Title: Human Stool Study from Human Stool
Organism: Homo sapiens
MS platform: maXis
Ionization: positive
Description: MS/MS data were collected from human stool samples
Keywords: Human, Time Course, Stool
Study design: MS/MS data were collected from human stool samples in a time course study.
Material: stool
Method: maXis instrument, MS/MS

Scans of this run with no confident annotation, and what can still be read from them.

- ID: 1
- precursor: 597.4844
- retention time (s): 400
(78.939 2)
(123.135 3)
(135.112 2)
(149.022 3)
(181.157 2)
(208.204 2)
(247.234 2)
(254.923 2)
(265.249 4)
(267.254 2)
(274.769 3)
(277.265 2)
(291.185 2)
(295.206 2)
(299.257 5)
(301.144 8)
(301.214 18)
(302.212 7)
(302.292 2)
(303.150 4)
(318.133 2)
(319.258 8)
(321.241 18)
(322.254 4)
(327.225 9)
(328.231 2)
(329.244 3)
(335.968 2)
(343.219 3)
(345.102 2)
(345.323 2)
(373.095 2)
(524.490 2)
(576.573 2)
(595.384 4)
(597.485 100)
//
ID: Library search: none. Formula candidates: C34H65N2O6+, score 0.11.

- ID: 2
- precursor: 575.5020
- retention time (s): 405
(95.083 26)
(97.065 21) "C6H9O+"
(97.099 20)
(107.083 34)
(109.100 49) "C8H13+"
(111.079 25) "C7H11O+"
(121.100 22) "C9H13+"
(123.117 22) "C9H15+"
(135.119 49)
(136.119 25)
(137.133 24) "C10H17+"
(140.123 18)
(143.144 18) "C9H19O+"
(149.132 69) "C11H17+"
(150.131 21)
(153.126 22) "C10H17O+"
(159.114 25)
(163.146 25) "C12H19+"
(165.163 24) "C12H21+"
(167.144 20) "C11H19O+"
(177.162 40) "C13H21+"
(191.180 25) "C14H23+"
(192.184 18)
(195.133 23)
(209.192 29) "C14H25O+"
(210.195 17)
(247.205 24) "C17H27O+"
(247.243 100) "C18H31+"
(248.244 57)
(261.219 31) "C18H29O+"
(265.252 94) "C18H33O+"
(266.255 28)
(279.233 27) "C18H31O2+"
(297.275 78)
(297.315 20) "C20H41O+"
(573.589 27)
//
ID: Best ion formula, uncertain: C37H67O4+. Estimated probability 0.51.

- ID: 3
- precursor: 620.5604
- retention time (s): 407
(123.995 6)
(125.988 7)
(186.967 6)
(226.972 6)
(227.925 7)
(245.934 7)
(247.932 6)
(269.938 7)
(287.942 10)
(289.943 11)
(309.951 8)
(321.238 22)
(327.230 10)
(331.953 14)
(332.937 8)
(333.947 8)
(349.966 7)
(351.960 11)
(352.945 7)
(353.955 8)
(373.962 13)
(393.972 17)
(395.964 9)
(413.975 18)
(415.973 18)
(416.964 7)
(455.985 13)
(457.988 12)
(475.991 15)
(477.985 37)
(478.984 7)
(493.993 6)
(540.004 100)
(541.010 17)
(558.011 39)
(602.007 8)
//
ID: Likely inorganic or metal-containing ion. Estimated probability 0.80.

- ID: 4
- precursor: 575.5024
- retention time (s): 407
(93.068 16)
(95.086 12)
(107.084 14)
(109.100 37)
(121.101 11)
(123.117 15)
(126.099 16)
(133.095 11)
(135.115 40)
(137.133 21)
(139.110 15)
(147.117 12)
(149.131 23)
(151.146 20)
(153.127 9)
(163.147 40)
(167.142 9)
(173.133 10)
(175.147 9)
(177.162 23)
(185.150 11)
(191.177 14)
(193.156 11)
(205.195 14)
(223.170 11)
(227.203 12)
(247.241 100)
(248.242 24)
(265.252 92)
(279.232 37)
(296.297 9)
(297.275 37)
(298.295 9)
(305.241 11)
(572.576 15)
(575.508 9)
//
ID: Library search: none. Formula: undetermined. Low-mass fragments fit 133.095 C5H13N2O2+, 95.086 C7H11+.

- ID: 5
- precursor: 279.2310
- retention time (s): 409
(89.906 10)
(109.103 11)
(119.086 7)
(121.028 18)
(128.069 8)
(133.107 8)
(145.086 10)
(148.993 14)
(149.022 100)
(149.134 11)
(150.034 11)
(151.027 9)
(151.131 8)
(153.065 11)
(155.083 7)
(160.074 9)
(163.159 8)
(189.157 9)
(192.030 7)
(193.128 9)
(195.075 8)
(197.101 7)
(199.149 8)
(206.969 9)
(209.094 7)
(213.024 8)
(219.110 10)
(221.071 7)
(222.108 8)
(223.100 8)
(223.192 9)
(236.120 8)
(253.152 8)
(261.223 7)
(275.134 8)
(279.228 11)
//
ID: Best ion formula, uncertain: C18H31O2+. Some main peaks are unassigned, so the spectrum may be mixed.

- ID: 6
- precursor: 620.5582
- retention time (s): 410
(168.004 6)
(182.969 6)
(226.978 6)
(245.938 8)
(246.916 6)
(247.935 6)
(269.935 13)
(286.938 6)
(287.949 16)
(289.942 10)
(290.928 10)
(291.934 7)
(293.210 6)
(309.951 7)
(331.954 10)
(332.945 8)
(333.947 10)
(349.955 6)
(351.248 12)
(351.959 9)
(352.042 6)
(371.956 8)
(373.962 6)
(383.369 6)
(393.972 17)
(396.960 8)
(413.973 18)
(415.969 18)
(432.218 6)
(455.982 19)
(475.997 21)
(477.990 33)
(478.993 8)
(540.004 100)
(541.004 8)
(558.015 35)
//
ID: Likely inorganic or metal-containing ion. Estimated probability 0.80.

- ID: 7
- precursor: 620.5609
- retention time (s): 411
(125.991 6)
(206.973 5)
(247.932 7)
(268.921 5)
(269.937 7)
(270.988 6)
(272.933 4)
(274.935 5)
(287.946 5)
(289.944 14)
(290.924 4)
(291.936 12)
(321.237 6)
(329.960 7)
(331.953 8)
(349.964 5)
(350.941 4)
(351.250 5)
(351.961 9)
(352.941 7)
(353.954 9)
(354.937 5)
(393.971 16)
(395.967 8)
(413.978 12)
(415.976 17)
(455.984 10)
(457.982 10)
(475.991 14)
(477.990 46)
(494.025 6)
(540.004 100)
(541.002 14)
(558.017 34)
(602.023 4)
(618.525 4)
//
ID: Likely inorganic or metal-containing ion. Estimated probability 0.80.

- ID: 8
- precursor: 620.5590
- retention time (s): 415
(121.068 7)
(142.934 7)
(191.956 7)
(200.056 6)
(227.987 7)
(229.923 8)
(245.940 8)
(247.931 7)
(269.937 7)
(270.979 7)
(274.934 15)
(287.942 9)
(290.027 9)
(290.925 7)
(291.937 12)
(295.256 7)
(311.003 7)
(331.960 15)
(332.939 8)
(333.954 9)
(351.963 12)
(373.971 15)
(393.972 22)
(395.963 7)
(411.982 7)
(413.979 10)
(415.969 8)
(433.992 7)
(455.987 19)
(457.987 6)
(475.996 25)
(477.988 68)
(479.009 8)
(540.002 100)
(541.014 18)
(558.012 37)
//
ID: Likely inorganic or metal-containing ion. Estimated probability 0.80.
